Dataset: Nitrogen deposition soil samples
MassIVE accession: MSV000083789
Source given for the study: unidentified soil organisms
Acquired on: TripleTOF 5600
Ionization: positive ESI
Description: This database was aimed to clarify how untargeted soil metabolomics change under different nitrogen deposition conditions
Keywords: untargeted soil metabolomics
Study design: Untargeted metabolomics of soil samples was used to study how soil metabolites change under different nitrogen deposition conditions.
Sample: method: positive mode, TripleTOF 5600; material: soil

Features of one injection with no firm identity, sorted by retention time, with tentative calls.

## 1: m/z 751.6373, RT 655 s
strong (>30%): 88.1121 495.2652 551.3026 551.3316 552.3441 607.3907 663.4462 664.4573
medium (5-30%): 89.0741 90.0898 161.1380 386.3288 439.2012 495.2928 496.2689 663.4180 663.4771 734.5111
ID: By mass alone: 90.0898 C4H12NO+, 88.1121 C5H14N+. No formula scored well. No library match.

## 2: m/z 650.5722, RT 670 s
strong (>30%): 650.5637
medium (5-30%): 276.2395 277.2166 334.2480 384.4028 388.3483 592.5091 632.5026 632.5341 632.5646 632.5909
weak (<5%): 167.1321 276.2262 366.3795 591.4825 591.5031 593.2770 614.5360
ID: Tentative composition C40H76NO5+.

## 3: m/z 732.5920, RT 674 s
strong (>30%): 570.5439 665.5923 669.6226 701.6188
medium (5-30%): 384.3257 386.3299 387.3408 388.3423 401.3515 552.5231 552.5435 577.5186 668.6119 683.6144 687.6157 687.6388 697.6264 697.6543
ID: Losses from the precursor: C6H12O6 to 552.5231. Candidate ion formulas, none certain: C41H83NO7P+ (82% of fragment height). If right, neutral C41H82NO7P, [M+H]+. Under C41H83NO7P+: fragment formulas: 577.5186 C37H69O4+, 570.5439 C35H72NO4+, 552.5435 C39H70N+, 388.3423 C22H46NO4+, 384.3257 C26H42NO+. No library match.

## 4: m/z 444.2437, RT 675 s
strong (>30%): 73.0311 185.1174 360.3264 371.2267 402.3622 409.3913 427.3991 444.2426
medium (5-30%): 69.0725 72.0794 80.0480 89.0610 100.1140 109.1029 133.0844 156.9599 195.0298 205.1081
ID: By mass alone: 89.0610 C4H9O2+, 72.0794 C4H10N+. No formula scored well. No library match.

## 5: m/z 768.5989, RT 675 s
strong (>30%): 384.3320 385.3218 386.3519 666.5836 768.6090
medium (5-30%): 105.0709 [C8H9+] 294.2770 [C19H36NO+] 307.1914 [C18H27O4+] 355.3040 367.3100 385.3459 [C27H45O+] 401.3520 402.3674 570.5387 588.5390 [C38H70NO3+] 750.5021 750.5879 [C44H80NO8+ (H2O lost)] 750.6285
ID: Tentative composition C44H82NO9+. (p = 0.58)

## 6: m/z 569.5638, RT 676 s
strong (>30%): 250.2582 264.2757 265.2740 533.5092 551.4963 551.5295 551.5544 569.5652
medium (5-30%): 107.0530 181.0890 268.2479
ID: Tentative composition C35H73N2O3+. This ion alone may not settle the call.

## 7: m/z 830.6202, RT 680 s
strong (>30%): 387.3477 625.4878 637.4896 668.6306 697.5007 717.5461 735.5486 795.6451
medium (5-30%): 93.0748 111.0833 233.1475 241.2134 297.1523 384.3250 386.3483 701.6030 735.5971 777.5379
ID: No formula scored well. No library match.

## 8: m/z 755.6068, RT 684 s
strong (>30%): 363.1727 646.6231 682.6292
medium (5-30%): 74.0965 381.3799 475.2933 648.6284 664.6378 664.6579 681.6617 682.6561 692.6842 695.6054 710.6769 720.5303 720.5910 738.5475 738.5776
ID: Losses from the precursor: NH3 to 738.5776. By mass alone: 74.0965 C4H12N+. Candidate ion formulas, none certain: C43H84N2O6P+ (64% of fragment height). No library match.

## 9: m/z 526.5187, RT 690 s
strong (>30%): 284.2579 [C17H34NO2+] 312.2874 [C19H38NO2+] 526.5156 [precursor]
medium (5-30%): 60.0854 71.0847 [C5H11+] 74.0577 80.0525 227.1968 284.2722 288.2874 [C17H38NO2+] 411.3670 508.5005 508.5308
ID: Tentative composition C33H68NO3+. (p = 0.64)

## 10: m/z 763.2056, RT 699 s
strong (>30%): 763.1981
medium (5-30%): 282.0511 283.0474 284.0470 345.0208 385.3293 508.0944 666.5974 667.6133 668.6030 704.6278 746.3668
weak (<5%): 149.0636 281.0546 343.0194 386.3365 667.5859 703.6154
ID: Tentative composition C33H40NaO19+.

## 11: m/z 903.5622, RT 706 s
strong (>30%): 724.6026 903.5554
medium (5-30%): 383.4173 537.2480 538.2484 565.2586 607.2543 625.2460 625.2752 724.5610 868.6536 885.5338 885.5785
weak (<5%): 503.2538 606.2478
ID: Tentative composition C55H75N4O7+. The call may need more than this one scan.

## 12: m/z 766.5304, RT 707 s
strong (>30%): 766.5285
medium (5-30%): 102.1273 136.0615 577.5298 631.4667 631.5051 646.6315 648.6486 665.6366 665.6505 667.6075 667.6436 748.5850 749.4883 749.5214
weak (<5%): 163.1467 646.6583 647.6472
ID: By mass alone: 102.1273 C6H16N+. No formula scored well. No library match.

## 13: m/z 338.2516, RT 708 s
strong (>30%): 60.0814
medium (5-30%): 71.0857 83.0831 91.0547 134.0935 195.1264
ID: By mass alone: 91.0547 C7H7+, 71.0857 C5H11+, 60.0814 C3H10N+. Candidate ion formulas, none certain: C16H36NO6+ (78% of fragment height). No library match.

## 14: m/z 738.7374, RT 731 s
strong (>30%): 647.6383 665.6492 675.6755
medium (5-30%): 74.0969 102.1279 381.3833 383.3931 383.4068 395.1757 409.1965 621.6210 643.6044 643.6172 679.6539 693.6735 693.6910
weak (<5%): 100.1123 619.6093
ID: Losses from the precursor: C2H7N to 693.6735. By mass alone: 102.1279 C6H16N+, 74.0969 C4H12N+. No formula scored well. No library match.

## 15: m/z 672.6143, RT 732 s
strong (>30%): 654.5967 [C40H80NO5+ (H2O lost)] 672.6145 [precursor]
medium (5-30%): 264.2716 282.2764 [C18H36NO+] 300.2872 [C18H38NO2+] 372.3193 372.3479 [C22H46NO3+] 386.3405 618.5787 [C40H76NO3+ (3 H2O lost)] 636.5953 [C40H78NO4+ (2 H2O lost)] 655.5997
weak (<5%): 358.3094 [C24H40NO+] 593.4964 636.5612 655.6401
ID: Tentative composition C40H82NO6+. This ion alone may not settle the call. (p = 0.76)
